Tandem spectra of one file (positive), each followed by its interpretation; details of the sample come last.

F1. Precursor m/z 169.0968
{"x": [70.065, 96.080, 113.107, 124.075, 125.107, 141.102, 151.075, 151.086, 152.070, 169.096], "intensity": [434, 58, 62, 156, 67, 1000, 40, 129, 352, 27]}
Tentatively Cyclo(-Ala-Pro), CC1N=C(O)C2CCCN2C1=O (C8H12N2O2, [M+H]+). (p = 0.60). It comes off at 3.3 min.
Structure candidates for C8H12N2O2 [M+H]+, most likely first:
0.60 Cyclo(-Ala-Pro), CC1N=C(O)C2CCCN2C1=O
0.40 not listed
Peak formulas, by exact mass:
70.065 C4H8N+ (loss of C4H5NO2)
96.080 C6H10N+ (loss of C2H3NO2)
113.107 C6H13N2+ (loss of C2O2)
124.075 C7H10NO+ (loss of CH3NO)
125.107 C7H13N2+ (loss of CO2)
141.102 C7H13N2O+ (loss of CO)
151.086 C8H11N2O+ (loss of H2O)
152.070 C8H10NO2+ (loss of NH3)
169.096 precursor

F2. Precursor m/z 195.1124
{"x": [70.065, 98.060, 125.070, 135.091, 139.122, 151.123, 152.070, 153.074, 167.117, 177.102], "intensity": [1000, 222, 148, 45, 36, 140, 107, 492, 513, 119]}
[M+H]+ of C10H14N2O2; probably O=C1C2CCCN2C(=O)C2CCCN12 or a near isomer. (p = 0.70). It comes off at 2.9 min.
Structure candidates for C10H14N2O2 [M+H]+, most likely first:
0.70 O=C1C2CCCN2C(=O)C2CCCN12
0.30 not listed
Peak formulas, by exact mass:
70.065 C4H8N+
98.060 C5H8NO+ (loss of C5H7NO)
125.070 C6H9N2O+ (loss of C4H6O)
135.091 C8H11N2+ (loss of C2H4O2)
151.123 C9H15N2+ (loss of CO2)
152.070 C8H10NO2+ (loss of C2H5N)
167.117 C9H15N2O+ (loss of CO)
177.102 C10H13N2O+ (loss of H2O)

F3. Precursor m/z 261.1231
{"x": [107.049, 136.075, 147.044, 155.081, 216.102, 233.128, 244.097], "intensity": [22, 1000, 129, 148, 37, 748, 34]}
Ion C14H17N2O3+, likely [M+H]+ of C14H16N2O3; structure open. (p = 0.74). It comes off at 3.1 min.
Structure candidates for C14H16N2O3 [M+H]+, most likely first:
0.16 cyclo(tyrosyl-prolyl), O=C1NC(Cc2ccc(O)cc2)C(=O)N2CCCC12
0.84 not listed
Peak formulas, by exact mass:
136.075 C8H10NO+
147.044 C9H7O2+
155.081 C7H11N2O2+
233.128 C13H17N2O2+ (loss of CO)

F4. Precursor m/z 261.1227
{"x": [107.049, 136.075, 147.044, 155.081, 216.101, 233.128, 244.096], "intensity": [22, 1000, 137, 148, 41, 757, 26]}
Ion C14H17N2O3+, likely [M+H]+ of C14H16N2O3; structure open. (p = 0.73). It comes off at 3.1 min.
Structure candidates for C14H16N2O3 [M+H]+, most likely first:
0.16 cyclo(tyrosyl-prolyl), O=C1NC(Cc2ccc(O)cc2)C(=O)N2CCCC12
0.84 not listed
Peak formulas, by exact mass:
136.075 C8H10NO+
147.044 C9H7O2+
155.081 C7H11N2O2+
216.101 C13H14NO2+ (loss of CH3NO)
233.128 C13H17N2O2+ (loss of CO)

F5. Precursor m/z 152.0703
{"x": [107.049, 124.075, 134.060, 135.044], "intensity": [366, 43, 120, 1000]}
Ion C8H10NO2+, likely [M+H]+ of C8H9NO2; structure open. (p = 0.84). It comes off at 3.2 min.
Structure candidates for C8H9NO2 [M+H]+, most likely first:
0.30 4-(Aminomethyl)benzoic acid, NCc1ccc(C(=O)O)cc1
0.70 not listed
Peak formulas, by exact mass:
107.049 C7H7O+ (loss of CH3NO)
124.075 C7H10NO+ (loss of CO)
134.060 C8H8NO+ (loss of H2O)
135.044 C8H7O2+ (loss of NH3)

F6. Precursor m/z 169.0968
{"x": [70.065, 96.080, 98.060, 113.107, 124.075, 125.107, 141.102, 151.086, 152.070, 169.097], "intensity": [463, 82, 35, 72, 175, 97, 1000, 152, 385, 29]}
Tentatively Cyclo(-Ala-Pro), CC1N=C(O)C2CCCN2C1=O (C8H12N2O2, [M+H]+). (p = 0.60). It comes off at 2.8 min.
Structure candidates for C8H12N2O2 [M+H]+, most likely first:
0.60 Cyclo(-Ala-Pro), CC1N=C(O)C2CCCN2C1=O
0.40 not listed
Peak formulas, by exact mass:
70.065 C4H8N+ (loss of C4H5NO2)
96.080 C6H10N+ (loss of C2H3NO2)
113.107 C6H13N2+ (loss of C2O2)
124.075 C7H10NO+ (loss of CH3NO)
125.107 C7H13N2+ (loss of CO2)
141.102 C7H13N2O+ (loss of CO)
151.086 C8H11N2O+ (loss of H2O)
152.070 C8H10NO2+ (loss of NH3)
169.097 precursor

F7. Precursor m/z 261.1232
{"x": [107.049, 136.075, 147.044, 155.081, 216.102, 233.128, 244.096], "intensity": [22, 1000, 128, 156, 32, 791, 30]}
Ion C14H17N2O3+, likely [M+H]+ of C14H16N2O3; structure open. (p = 0.73). It comes off at 2.9 min.
Structure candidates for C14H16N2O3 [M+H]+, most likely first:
0.16 cyclo(tyrosyl-prolyl), O=C1NC(Cc2ccc(O)cc2)C(=O)N2CCCC12
0.84 not listed
Peak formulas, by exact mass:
136.075 C8H10NO+
147.044 C9H7O2+
155.081 C7H11N2O2+
233.128 C13H17N2O2+ (loss of CO)

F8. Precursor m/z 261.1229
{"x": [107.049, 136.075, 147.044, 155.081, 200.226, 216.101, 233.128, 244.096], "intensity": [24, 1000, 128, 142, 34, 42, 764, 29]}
Ion C14H17N2O3+, likely [M+H]+ of C14H16N2O3; structure open. (p = 0.73). It comes off at 2.8 min.
Structure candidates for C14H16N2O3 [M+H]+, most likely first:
0.16 cyclo(tyrosyl-prolyl), O=C1NC(Cc2ccc(O)cc2)C(=O)N2CCCC12
0.84 not listed
Peak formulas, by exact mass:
136.075 C8H10NO+
147.044 C9H7O2+
155.081 C7H11N2O2+
216.101 C13H14NO2+ (loss of CH3NO)
233.128 C13H17N2O2+ (loss of CO)

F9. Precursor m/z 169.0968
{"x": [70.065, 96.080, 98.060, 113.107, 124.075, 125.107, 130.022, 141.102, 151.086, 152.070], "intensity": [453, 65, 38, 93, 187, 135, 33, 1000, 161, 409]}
Tentatively Cyclo(-Ala-Pro), CC1N=C(O)C2CCCN2C1=O (C8H12N2O2, [M+H]+). Likely class: Carboxylic acids and derivatives. (p = 0.60). It comes off at 2.7 min.
Structure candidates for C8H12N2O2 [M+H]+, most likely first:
0.60 Cyclo(-Ala-Pro), CC1N=C(O)C2CCCN2C1=O
0.40 not listed
Peak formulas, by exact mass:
70.065 C4H8N+ (loss of C4H5NO2)
96.080 C6H10N+ (loss of C2H3NO2)
113.107 C6H13N2+ (loss of C2O2)
124.075 C7H10NO+ (loss of CH3NO)
125.107 C7H13N2+ (loss of CO2)
141.102 C7H13N2O+ (loss of CO)
151.086 C8H11N2O+ (loss of H2O)
152.070 C8H10NO2+ (loss of NH3)

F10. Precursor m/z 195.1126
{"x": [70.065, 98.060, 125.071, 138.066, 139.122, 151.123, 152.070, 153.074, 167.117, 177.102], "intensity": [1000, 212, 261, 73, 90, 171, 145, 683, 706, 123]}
[M+H]+ of C10H14N2O2; a weak lead is O=C1C2CCCN2C(=O)C2CCCN12 or something close to it. (p = 0.51). It comes off at 3.0 min.
Structure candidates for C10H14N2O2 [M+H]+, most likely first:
0.51 O=C1C2CCCN2C(=O)C2CCCN12
0.04 C=CCC1NC(=O)C2CCCN2C1=O
0.03 CC(C)=C1NC(=O)C2CCCN2C1=O (in silico)
0.42 not listed
Peak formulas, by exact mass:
70.065 C4H8N+
98.060 C5H8NO+ (loss of C5H7NO)
125.071 C6H9N2O+ (loss of C4H6O)
139.122 C8H15N2+ (loss of C2O2)
151.123 C9H15N2+ (loss of CO2)
152.070 C8H10NO2+ (loss of C2H5N)
167.117 C9H15N2O+ (loss of CO)
177.102 C10H13N2O+ (loss of H2O)

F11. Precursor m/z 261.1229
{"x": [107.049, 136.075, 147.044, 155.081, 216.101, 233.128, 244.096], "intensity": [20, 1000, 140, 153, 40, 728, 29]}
Ion C14H17N2O3+, likely [M+H]+ of C14H16N2O3; structure open. (p = 0.74). It comes off at 3.3 min.
Structure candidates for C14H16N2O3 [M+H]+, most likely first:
0.16 cyclo(tyrosyl-prolyl), O=C1NC(Cc2ccc(O)cc2)C(=O)N2CCCC12
0.84 not listed
Peak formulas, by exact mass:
136.075 C8H10NO+
147.044 C9H7O2+
155.081 C7H11N2O2+
216.101 C13H14NO2+ (loss of CH3NO)
233.128 C13H17N2O2+ (loss of CO)

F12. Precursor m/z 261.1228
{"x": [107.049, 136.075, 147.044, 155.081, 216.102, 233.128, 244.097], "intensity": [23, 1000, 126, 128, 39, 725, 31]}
Ion C14H17N2O3+, likely [M+H]+ of C14H16N2O3; structure open. (p = 0.74). It comes off at 3.2 min.
Structure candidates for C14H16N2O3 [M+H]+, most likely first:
0.16 cyclo(tyrosyl-prolyl), O=C1NC(Cc2ccc(O)cc2)C(=O)N2CCCC12
0.84 not listed
Peak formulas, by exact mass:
136.075 C8H10NO+
147.044 C9H7O2+
155.081 C7H11N2O2+
233.128 C13H17N2O2+ (loss of CO)

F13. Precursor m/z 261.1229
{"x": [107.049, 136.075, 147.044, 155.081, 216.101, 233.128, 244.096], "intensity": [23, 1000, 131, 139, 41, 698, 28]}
Ion C14H17N2O3+, likely [M+H]+ of C14H16N2O3; structure open. (p = 0.73). It comes off at 3.4 min.
Structure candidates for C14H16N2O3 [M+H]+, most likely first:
0.16 cyclo(tyrosyl-prolyl), O=C1NC(Cc2ccc(O)cc2)C(=O)N2CCCC12
0.84 not listed
Peak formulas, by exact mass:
136.075 C8H10NO+
147.044 C9H7O2+
155.081 C7H11N2O2+
216.101 C13H14NO2+ (loss of CH3NO)
233.128 C13H17N2O2+ (loss of CO)

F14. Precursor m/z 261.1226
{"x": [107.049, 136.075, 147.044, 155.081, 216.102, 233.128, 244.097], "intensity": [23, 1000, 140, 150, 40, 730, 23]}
Ion C14H17N2O3+, likely [M+H]+ of C14H16N2O3; structure open. (p = 0.74). It comes off at 3.0 min.
Structure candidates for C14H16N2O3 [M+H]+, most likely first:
0.16 cyclo(tyrosyl-prolyl), O=C1NC(Cc2ccc(O)cc2)C(=O)N2CCCC12
0.84 not listed
Peak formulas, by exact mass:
136.075 C8H10NO+
147.044 C9H7O2+
155.081 C7H11N2O2+
233.128 C13H17N2O2+ (loss of CO)

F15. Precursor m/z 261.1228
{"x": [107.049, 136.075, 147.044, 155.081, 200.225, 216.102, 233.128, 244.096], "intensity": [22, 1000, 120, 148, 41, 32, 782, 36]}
Ion C14H17N2O3+, likely [M+H]+ of C14H16N2O3; structure open. (p = 0.73). It comes off at 2.7 min.
Structure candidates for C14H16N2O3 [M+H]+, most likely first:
0.16 cyclo(tyrosyl-prolyl), O=C1NC(Cc2ccc(O)cc2)C(=O)N2CCCC12
0.84 not listed
Peak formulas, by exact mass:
136.075 C8H10NO+
147.044 C9H7O2+
155.081 C7H11N2O2+
233.128 C13H17N2O2+ (loss of CO)

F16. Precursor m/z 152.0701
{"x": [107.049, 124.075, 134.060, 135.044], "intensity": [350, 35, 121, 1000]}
Ion C8H10NO2+, likely [M+H]+ of C8H9NO2; structure open. (p = 0.85). It comes off at 3.1 min.
Structure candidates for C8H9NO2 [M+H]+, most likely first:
0.30 4-(Aminomethyl)benzoic acid, NCc1ccc(C(=O)O)cc1
0.70 not listed
Peak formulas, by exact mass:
107.049 C7H7O+ (loss of CH3NO)
134.060 C8H8NO+ (loss of H2O)
135.044 C8H7O2+ (loss of NH3)

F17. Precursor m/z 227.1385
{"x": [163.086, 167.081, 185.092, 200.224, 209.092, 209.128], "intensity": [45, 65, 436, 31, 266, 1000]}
Ion formula probably C11H19N2O3+. (p = 0.64). It comes off at 2.6 min.
Peak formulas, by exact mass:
163.086 C9H11N2O+ (loss of C2H8O2)
167.081 C8H11N2O2+ (loss of C3H8O)
185.092 C8H13N2O3+ (loss of C3H6)
209.128 C11H17N2O2+ (loss of H2O)

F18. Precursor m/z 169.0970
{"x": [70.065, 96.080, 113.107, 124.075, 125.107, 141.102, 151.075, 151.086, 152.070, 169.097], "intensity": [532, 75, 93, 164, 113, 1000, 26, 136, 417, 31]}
Tentatively Cyclo(-Ala-Pro), CC1N=C(O)C2CCCN2C1=O (C8H12N2O2, [M+H]+). (p = 0.60). It comes off at 2.9 min.
Structure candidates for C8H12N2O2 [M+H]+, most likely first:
0.60 Cyclo(-Ala-Pro), CC1N=C(O)C2CCCN2C1=O
0.40 not listed
Peak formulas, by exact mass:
70.065 C4H8N+ (loss of C4H5NO2)
96.080 C6H10N+ (loss of C2H3NO2)
113.107 C6H13N2+ (loss of C2O2)
124.075 C7H10NO+ (loss of CH3NO)
125.107 C7H13N2+ (loss of CO2)
141.102 C7H13N2O+ (loss of CO)
151.086 C8H11N2O+ (loss of H2O)
152.070 C8H10NO2+ (loss of NH3)
169.097 precursor

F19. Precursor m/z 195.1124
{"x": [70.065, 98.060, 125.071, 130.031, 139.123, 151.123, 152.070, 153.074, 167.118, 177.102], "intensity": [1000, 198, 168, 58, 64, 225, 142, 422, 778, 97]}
[M+H]+ of C10H14N2O2; a weak lead is O=C1C2CCCN2C(=O)C2CCCN12 or something close to it. Likely class: Carboxylic acids and derivatives. (p = 0.52). It comes off at 2.8 min.
Structure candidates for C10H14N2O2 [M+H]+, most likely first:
0.52 O=C1C2CCCN2C(=O)C2CCCN12
0.04 C=CCC1NC(=O)C2CCCN2C1=O
0.03 CC(C)=C1NC(=O)C2CCCN2C1=O (in silico)
0.41 not listed
Peak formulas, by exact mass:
70.065 C4H8N+
98.060 C5H8NO+ (loss of C5H7NO)
125.071 C6H9N2O+ (loss of C4H6O)
139.123 C8H15N2+ (loss of C2O2)
151.123 C9H15N2+ (loss of CO2)
152.070 C8H10NO2+ (loss of C2H5N)
167.118 C9H15N2O+ (loss of CO)
177.102 C10H13N2O+ (loss of H2O)

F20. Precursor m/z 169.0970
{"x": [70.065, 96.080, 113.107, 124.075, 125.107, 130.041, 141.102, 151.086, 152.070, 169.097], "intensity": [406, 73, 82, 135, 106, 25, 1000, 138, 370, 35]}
Tentatively Cyclo(-Ala-Pro), CC1N=C(O)C2CCCN2C1=O (C8H12N2O2, [M+H]+). Likely class: Carboxylic acids and derivatives. (p = 0.60). It comes off at 3.1 min.
Structure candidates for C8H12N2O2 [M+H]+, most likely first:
0.60 Cyclo(-Ala-Pro), CC1N=C(O)C2CCCN2C1=O
0.40 not listed
Peak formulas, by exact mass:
70.065 C4H8N+ (loss of C4H5NO2)
96.080 C6H10N+ (loss of C2H3NO2)
113.107 C6H13N2+ (loss of C2O2)
124.075 C7H10NO+ (loss of CH3NO)
125.107 C7H13N2+ (loss of CO2)
141.102 C7H13N2O+ (loss of CO)
151.086 C8H11N2O+ (loss of H2O)
152.070 C8H10NO2+ (loss of NH3)
169.097 precursor

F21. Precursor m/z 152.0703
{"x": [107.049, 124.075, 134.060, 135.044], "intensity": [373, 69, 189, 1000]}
Ion C8H10NO2+, likely [M+H]+ of C8H9NO2; structure open. (p = 0.84). It comes off at 2.8 min.
Structure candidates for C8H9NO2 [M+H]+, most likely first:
0.22 4-(Aminomethyl)benzoic acid, NCc1ccc(C(=O)O)cc1
0.03 2-(2-aminoethyl)cyclohexa-2,5-diene-1,4-dione, NCCC1=CC(=O)C=CC1=O
0.75 not listed
Peak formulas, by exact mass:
107.049 C7H7O+ (loss of CH3NO)
124.075 C7H10NO+ (loss of CO)
134.060 C8H8NO+ (loss of H2O)
135.044 C8H7O2+ (loss of NH3)

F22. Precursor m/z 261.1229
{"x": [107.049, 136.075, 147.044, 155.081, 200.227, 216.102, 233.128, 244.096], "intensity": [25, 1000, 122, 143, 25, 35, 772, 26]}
Ion C14H17N2O3+, likely [M+H]+ of C14H16N2O3; structure open. (p = 0.73). It comes off at 2.9 min.
Structure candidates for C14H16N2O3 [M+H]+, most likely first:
0.16 cyclo(tyrosyl-prolyl), O=C1NC(Cc2ccc(O)cc2)C(=O)N2CCCC12
0.84 not listed
Peak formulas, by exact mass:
136.075 C8H10NO+
147.044 C9H7O2+
155.081 C7H11N2O2+
233.128 C13H17N2O2+ (loss of CO)

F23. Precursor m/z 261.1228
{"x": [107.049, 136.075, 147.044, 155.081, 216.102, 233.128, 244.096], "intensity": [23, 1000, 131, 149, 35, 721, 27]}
Ion C14H17N2O3+, likely [M+H]+ of C14H16N2O3; structure open. (p = 0.73). It comes off at 3.3 min.
Structure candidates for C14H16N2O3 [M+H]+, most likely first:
0.16 cyclo(tyrosyl-prolyl), O=C1NC(Cc2ccc(O)cc2)C(=O)N2CCCC12
0.84 not listed
Peak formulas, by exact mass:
136.075 C8H10NO+
147.044 C9H7O2+
155.081 C7H11N2O2+
233.128 C13H17N2O2+ (loss of CO)

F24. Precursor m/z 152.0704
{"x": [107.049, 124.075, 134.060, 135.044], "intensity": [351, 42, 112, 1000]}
Ion C8H10NO2+, likely [M+H]+ of C8H9NO2; structure open. (p = 0.85). It comes off at 3.2 min.
Structure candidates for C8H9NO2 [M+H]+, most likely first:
0.30 4-(Aminomethyl)benzoic acid, NCc1ccc(C(=O)O)cc1
0.70 not listed
Peak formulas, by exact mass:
107.049 C7H7O+ (loss of CH3NO)
124.075 C7H10NO+ (loss of CO)
134.060 C8H8NO+ (loss of H2O)
135.044 C8H7O2+ (loss of NH3)

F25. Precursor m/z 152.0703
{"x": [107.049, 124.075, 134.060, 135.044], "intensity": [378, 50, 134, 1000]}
Ion C8H10NO2+, likely [M+H]+ of C8H9NO2; structure open. (p = 0.85). It comes off at 2.8 min.
Structure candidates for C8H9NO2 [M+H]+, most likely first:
0.30 4-(Aminomethyl)benzoic acid, NCc1ccc(C(=O)O)cc1
0.70 not listed
Peak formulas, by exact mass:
107.049 C7H7O+ (loss of CH3NO)
124.075 C7H10NO+ (loss of CO)
134.060 C8H8NO+ (loss of H2O)
135.044 C8H7O2+ (loss of NH3)

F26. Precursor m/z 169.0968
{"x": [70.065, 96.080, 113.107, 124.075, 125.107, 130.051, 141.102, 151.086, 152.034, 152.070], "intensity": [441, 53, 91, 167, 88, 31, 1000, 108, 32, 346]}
Tentatively Cyclo(-Ala-Pro), CC1N=C(O)C2CCCN2C1=O (C8H12N2O2, [M+H]+). Likely class: Carboxylic acids and derivatives. (p = 0.60). It comes off at 3.2 min.
Structure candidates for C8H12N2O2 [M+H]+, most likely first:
0.60 Cyclo(-Ala-Pro), CC1N=C(O)C2CCCN2C1=O
0.40 not listed
Peak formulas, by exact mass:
70.065 C4H8N+ (loss of C4H5NO2)
96.080 C6H10N+ (loss of C2H3NO2)
113.107 C6H13N2+ (loss of C2O2)
124.075 C7H10NO+ (loss of CH3NO)
125.107 C7H13N2+ (loss of CO2)
141.102 C7H13N2O+ (loss of CO)
151.086 C8H11N2O+ (loss of H2O)
152.070 C8H10NO2+ (loss of NH3)

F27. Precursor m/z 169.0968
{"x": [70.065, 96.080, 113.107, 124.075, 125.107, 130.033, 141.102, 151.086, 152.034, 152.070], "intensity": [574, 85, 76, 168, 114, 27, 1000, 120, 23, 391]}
Tentatively Cyclo(-Ala-Pro), CC1N=C(O)C2CCCN2C1=O (C8H12N2O2, [M+H]+). (p = 0.60). It comes off at 2.9 min.
Structure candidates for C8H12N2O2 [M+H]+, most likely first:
0.60 Cyclo(-Ala-Pro), CC1N=C(O)C2CCCN2C1=O
0.40 not listed
Peak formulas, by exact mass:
70.065 C4H8N+ (loss of C4H5NO2)
96.080 C6H10N+ (loss of C2H3NO2)
113.107 C6H13N2+ (loss of C2O2)
124.075 C7H10NO+ (loss of CH3NO)
125.107 C7H13N2+ (loss of CO2)
141.102 C7H13N2O+ (loss of CO)
151.086 C8H11N2O+ (loss of H2O)
152.070 C8H10NO2+ (loss of NH3)

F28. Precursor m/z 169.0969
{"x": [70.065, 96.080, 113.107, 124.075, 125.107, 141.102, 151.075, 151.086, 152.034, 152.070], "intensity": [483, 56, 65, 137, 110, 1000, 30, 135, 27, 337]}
Tentatively Cyclo(-Ala-Pro), CC1N=C(O)C2CCCN2C1=O (C8H12N2O2, [M+H]+). (p = 0.60). It comes off at 3.4 min.
Structure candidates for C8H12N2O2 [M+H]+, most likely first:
0.60 Cyclo(-Ala-Pro), CC1N=C(O)C2CCCN2C1=O
0.40 not listed
Peak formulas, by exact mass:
70.065 C4H8N+ (loss of C4H5NO2)
96.080 C6H10N+ (loss of C2H3NO2)
113.107 C6H13N2+ (loss of C2O2)
124.075 C7H10NO+ (loss of CH3NO)
125.107 C7H13N2+ (loss of CO2)
141.102 C7H13N2O+ (loss of CO)
151.086 C8H11N2O+ (loss of H2O)
152.070 C8H10NO2+ (loss of NH3)

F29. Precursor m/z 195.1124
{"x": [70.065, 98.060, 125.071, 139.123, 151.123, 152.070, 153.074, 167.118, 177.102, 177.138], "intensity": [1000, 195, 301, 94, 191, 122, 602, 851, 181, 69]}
[M+H]+ of C10H14N2O2; a weak lead is O=C1C2CCCN2C(=O)C2CCCN12 or something close to it. (p = 0.52). It comes off at 2.7 min.
Structure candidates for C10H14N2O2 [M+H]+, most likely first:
0.52 O=C1C2CCCN2C(=O)C2CCCN12
0.04 C=CCC1NC(=O)C2CCCN2C1=O
0.03 CC(C)=C1NC(=O)C2CCCN2C1=O (in silico)
0.41 not listed
Peak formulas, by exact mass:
70.065 C4H8N+
98.060 C5H8NO+ (loss of C5H7NO)
125.071 C6H9N2O+ (loss of C4H6O)
139.123 C8H15N2+ (loss of C2O2)
151.123 C9H15N2+ (loss of CO2)
152.070 C8H10NO2+ (loss of C2H5N)
167.118 C9H15N2O+ (loss of CO)
177.102 C10H13N2O+ (loss of H2O)

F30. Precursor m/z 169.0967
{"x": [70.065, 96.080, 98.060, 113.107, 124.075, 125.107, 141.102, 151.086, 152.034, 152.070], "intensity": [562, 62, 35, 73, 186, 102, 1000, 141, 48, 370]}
Tentatively Cyclo(-Ala-Pro), CC1N=C(O)C2CCCN2C1=O (C8H12N2O2, [M+H]+). Likely class: Carboxylic acids and derivatives. (p = 0.60). It comes off at 3.1 min.
Structure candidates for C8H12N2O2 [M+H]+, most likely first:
0.60 Cyclo(-Ala-Pro), CC1N=C(O)C2CCCN2C1=O
0.40 not listed
Peak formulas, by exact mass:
70.065 C4H8N+ (loss of C4H5NO2)
96.080 C6H10N+ (loss of C2H3NO2)
113.107 C6H13N2+ (loss of C2O2)
124.075 C7H10NO+ (loss of CH3NO)
125.107 C7H13N2+ (loss of CO2)
141.102 C7H13N2O+ (loss of CO)
151.086 C8H11N2O+ (loss of H2O)
152.070 C8H10NO2+ (loss of NH3)

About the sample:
Source: Streptomyces tendae
MS platform: LTQ Orbitrap XL
Method: LTQ Orbitrap XL
Genome: PRJNA600621
Strain: VITAKN
Medium: AM3 medium with 3% sea salt
Material: culture supernatant extract
Extract: ethyl acetate
Study: Streptomyces tendae VITAKN with quorum sensing inhibitory activity
